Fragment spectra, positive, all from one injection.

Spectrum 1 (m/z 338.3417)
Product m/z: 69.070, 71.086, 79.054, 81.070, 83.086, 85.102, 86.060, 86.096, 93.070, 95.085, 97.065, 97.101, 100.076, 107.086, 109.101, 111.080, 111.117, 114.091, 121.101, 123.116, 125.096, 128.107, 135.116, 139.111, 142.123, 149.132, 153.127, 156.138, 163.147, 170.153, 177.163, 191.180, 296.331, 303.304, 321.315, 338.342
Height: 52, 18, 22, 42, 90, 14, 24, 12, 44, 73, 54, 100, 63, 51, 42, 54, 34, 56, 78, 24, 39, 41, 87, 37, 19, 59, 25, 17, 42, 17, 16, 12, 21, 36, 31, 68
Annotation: Likely formula C22H43NO ([M+H]+, ion C22H44NO+). Class: Fatty Acyls. Retention 580 s.
Assigned peaks: 69.070 = C5H9+; 71.086 = C5H11+; 79.054 = C6H7+; 81.070 = C6H9+; 83.086 = C6H11+; 85.102 = C6H13+; 86.060 = C4H8NO+; 86.096 = C5H12N+; 93.070 = C7H9+; 95.085 = C7H11+; 97.065 = C6H9O+; 97.101 = C7H13+; 100.076 = C5H10NO+; 107.086 = C8H11+; 109.101 = C8H13+; 111.080 = C7H11O+; 111.117 = C8H15+; 114.091 = C6H12NO+; 121.101 = C9H13+; 123.116 = C9H15+; 125.096 = C8H13O+; 128.107 = C7H14NO+; 135.116 = C10H15+; 139.111 = C9H15O+; 142.123 = C8H16NO+; 149.132 = C11H17+; 153.127 = C10H17O+; 156.138 = C9H18NO+; 163.147 = C12H19+; 177.163 = C13H21+; 296.331 = C20H42N+; 303.304 = C22H39+; 321.315 = C22H41O+; 338.342 = C22H44NO+ precursor

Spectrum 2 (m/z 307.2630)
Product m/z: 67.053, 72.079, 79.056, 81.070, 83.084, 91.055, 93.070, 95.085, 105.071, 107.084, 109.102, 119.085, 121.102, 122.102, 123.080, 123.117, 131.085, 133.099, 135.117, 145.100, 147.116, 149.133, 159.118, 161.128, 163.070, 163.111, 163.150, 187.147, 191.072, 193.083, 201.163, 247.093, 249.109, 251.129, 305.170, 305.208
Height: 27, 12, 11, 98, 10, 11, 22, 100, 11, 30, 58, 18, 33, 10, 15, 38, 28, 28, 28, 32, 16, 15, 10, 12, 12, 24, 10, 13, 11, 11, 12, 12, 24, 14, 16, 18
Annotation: Likely formula C20H34O2 ([M+H]+, ion C20H35O2+). Class: Fatty Acyls. Retention 561 s.
Assigned peaks: 67.053 = C5H7+; 81.070 = C6H9+; 93.070 = C7H9+; 95.085 = C7H11+; 105.071 = C8H9+; 109.102 = C8H13+; 119.085 = C9H11+; 123.117 = C9H15+; 131.085 = C10H11+; 135.117 = C10H15+; 145.100 = C11H13+; 147.116 = C11H15+; 149.133 = C11H17+; 163.111 = C11H15O+

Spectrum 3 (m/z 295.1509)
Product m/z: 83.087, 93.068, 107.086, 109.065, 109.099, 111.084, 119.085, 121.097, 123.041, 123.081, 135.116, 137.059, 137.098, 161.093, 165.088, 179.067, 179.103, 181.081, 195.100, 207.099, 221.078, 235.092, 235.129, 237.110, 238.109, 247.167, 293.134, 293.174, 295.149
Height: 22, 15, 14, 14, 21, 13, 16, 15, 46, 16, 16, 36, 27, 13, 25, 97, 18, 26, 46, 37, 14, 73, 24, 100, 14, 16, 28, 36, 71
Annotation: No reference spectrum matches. No formula scored well. Losses from the precursor: C2H4O2 to 235.129. Fragments with one fitting formula: 121.097 C4H13N2O2+, 119.085 C9H11+, 109.065 C7H9O+, 107.086 C8H11+. Retention 571 s.

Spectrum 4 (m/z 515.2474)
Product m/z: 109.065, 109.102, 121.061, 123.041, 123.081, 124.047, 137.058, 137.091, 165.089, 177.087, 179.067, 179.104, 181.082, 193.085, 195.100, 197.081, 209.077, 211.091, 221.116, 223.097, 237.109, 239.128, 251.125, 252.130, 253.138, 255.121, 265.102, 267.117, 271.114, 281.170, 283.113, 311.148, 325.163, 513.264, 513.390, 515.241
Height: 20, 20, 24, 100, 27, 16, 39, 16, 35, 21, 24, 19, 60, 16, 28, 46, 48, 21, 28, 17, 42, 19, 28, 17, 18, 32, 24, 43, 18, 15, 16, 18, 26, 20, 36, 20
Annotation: Best ion formula, uncertain: C23H40NaO11+. A better scan would help confirm this. Retention 563 s.
Assigned peaks: 109.065 = C7H9O+; 109.102 = C8H13+; 137.058 = C6H10NaO2+; 179.067 = C8H12NaO3+; 179.104 = C9H16NaO2+; 193.085 = C11H13O3+; 195.100 = C9H16NaO3+; 197.081 = C10H13O4+; 221.116 = C13H17O3+; 239.128 = C13H19O4+; 251.125 = C12H20NaO4+; 267.117 = C21H15+; 271.114 = C11H20NaO6+; 311.148 = C16H23O6+; 325.163 = C15H26NaO6+; 515.241 = C23H40NaO11+ precursor

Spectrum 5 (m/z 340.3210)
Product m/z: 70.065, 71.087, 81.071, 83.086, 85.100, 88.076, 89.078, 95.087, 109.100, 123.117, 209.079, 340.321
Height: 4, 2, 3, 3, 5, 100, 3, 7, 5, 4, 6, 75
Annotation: Likely formula C21H41NO2 ([M+H]+, ion C21H42NO2+). Retention 554 s.
Candidates for C21H41NO2 [M+H]+, with the chance of each: 0.28 1-morpholin-4-ylheptadecan-1-one, CCCCCCCCCCCCCCCCC(=O)N1CCOCC1; 0.72 not listed
Assigned peaks: 70.065 = C4H8N+; 85.100 = C6H13+; 88.076 = C4H10NO+; 340.321 = C21H42NO2+ precursor

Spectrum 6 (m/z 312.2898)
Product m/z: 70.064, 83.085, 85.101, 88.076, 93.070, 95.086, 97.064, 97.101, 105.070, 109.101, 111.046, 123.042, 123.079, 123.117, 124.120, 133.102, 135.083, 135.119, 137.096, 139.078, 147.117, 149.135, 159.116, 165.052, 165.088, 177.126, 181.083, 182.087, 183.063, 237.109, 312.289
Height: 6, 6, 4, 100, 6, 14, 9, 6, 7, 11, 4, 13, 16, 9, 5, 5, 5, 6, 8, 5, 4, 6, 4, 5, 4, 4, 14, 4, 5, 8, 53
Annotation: Composition C19H38NO2+; not identified further. A better scan would help confirm this. Retention 513 s.
Assigned peaks: 70.064 = C4H8N+; 83.085 = C6H11+; 85.101 = C6H13+; 88.076 = C4H10NO+; 93.070 = C7H9+; 95.086 = C7H11+; 97.064 = C6H9O+; 97.101 = C7H13+; 105.070 = C8H9+; 109.101 = C8H13+; 123.117 = C9H15+; 137.096 = C9H13O+; 147.117 = C11H15+; 312.289 = C19H38NO2+ precursor

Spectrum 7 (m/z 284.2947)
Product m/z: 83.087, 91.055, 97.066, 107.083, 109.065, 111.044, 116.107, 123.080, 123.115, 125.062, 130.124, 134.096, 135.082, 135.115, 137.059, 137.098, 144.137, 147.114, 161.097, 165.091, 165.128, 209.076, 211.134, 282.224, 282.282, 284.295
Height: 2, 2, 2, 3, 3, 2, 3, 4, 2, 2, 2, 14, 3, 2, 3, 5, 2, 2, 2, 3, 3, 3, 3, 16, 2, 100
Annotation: Best ion formula, uncertain: C18H38NO+. Retention 526 s.

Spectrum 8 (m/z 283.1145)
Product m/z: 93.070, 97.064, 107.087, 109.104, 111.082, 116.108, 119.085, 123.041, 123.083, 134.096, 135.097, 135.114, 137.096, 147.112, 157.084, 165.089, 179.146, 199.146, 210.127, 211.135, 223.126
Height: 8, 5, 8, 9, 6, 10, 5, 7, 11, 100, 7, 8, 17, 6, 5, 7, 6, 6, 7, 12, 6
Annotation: Best ion formula, uncertain: C12H20NaO6+. A better scan would help confirm this. Retention 524 s.

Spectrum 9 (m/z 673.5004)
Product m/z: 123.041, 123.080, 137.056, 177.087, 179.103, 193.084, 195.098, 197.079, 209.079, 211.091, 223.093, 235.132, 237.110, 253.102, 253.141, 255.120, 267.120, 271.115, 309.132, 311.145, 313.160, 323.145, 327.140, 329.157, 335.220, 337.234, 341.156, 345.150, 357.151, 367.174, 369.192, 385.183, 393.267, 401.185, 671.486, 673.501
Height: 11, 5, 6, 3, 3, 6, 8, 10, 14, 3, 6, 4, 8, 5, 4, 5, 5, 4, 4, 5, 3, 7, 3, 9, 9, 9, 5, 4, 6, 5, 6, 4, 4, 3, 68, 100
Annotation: Best ion formula, uncertain: C39H70NaO7+. Retention 595 s.
Assigned peaks: 179.103 = C9H16NaO2+; 193.084 = C9H14NaO3+; 195.098 = C9H16NaO3+; 197.079 = C8H14NaO4+; 235.132 = C14H19O3+; 253.141 = C12H22NaO4+; 255.120 = C11H20NaO5+; 267.120 = C12H20NaO5+; 271.115 = C11H20NaO6+; 309.132 = C16H21O6+; 327.140 = C14H24NaO7+; 329.157 = C14H26NaO7+; 335.220 = C18H32NaO4+; 337.234 = C18H34NaO4+; 341.156 = C15H26NaO7+; 673.501 = C39H70NaO7+ precursor

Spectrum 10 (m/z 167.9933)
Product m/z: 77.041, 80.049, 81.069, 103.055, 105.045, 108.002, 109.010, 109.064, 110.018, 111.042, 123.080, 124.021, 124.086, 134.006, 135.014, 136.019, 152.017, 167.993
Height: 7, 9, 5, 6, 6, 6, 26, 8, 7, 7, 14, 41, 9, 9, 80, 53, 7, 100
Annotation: Best ion formula, uncertain: C7H6NS2+. This spectrum alone may not be enough to confirm it. Retention 563 s.
Candidates for C7H5NS2 [M+H]+, with the chance of each: 0.31 2-Mercaptobenzothiazole, Sc1nc2ccccc2s1; 0.69 not listed
Assigned peaks: 109.010 = C6H5S+; 124.021 = C6H6NS+; 134.006 = C7H4NS+; 135.014 = C7H5NS+•; 167.993 = C7H6NS2+ precursor

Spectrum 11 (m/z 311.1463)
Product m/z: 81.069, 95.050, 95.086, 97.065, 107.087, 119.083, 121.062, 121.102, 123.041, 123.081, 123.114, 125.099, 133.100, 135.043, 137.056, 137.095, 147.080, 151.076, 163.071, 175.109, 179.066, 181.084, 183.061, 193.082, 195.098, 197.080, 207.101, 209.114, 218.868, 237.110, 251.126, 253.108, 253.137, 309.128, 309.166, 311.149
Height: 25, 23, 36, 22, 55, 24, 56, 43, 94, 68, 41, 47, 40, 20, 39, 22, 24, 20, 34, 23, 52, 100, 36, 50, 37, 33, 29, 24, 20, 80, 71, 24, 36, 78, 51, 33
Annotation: Best ion formula, uncertain: C14H24NaO6+. Retention 569 s.
Assigned peaks: 81.069 = C6H9+; 95.050 = C6H7O+; 95.086 = C7H11+; 97.065 = C6H9O+; 121.062 = C6H10NaO+; 135.043 = C8H7O2+; 147.080 = C10H11O+; 151.076 = C9H11O2+; 175.109 = C10H16NaO+; 181.084 = C8H14NaO3+; 197.080 = C10H13O4+; 207.101 = C12H15O3+; 209.114 = C10H18NaO3+; 251.126 = C12H20NaO4+; 311.149 = C14H24NaO6+ precursor

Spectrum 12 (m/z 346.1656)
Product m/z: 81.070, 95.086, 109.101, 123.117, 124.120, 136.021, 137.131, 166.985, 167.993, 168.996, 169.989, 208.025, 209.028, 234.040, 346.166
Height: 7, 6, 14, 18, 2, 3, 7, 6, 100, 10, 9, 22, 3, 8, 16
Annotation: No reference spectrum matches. No formula scored well. Fragments with one fitting formula: 123.117 C9H15+, 109.101 C8H13+, 95.086 C7H11+, 81.070 C6H9+. Retention 579 s.

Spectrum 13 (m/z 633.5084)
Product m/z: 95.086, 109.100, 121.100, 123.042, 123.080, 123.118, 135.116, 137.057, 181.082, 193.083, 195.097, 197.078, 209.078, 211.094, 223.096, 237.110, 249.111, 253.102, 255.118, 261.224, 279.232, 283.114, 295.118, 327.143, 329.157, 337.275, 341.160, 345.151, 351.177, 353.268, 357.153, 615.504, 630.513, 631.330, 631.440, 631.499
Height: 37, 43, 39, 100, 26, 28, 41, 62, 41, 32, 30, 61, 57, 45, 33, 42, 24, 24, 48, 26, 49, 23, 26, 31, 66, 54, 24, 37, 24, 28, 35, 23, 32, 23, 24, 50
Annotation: Composition C39H69O6+; not identified further. A better scan would help confirm this. Retention 597 s.

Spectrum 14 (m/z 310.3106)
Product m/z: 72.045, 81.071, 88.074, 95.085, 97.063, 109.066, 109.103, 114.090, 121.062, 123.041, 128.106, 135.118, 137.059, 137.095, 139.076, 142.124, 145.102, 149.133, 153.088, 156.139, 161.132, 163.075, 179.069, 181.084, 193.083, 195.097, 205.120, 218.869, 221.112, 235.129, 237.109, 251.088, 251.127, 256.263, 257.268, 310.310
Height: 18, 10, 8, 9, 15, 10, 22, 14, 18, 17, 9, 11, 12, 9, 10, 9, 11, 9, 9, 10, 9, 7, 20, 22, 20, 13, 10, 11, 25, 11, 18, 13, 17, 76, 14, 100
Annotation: Best ion formula, uncertain: C20H40NO+. Retention 553 s.

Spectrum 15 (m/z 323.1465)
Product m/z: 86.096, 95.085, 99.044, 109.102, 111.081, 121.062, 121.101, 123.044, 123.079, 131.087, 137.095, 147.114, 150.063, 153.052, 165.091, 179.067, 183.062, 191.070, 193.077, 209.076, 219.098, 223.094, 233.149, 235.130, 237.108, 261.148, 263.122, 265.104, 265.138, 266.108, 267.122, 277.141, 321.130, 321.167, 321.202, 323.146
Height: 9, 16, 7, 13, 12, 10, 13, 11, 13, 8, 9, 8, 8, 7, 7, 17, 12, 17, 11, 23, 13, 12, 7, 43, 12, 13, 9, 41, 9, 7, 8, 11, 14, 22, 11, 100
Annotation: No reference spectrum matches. No formula scored well. Losses from the precursor: CH2O2 to 277.141, C6H8O6 to 147.114. Fragments with one fitting formula: 121.101 C9H13+, 111.081 C7H11O+, 99.044 C5H7O2+, 95.085 C7H11+, 86.096 C5H12N+. Often a marker: 86.096 (leucine or isoleucine immonium); isomers are possible. Retention 583 s.

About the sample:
Source given for the study: food metagenome
Acquired on: maXis
Preparation in this study: Ethanol extraction; C18 reversed-phase UHPLC; Bruker maXis Impact QTOF, positive polarity, LC-MS and LC-MS/MS.
Material: food
Setting: Amazon food
Method: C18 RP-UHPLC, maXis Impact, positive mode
Food: Fried chiken with catara
Extract: ethanol
Study: UrbanizationGradient Foods
MassIVE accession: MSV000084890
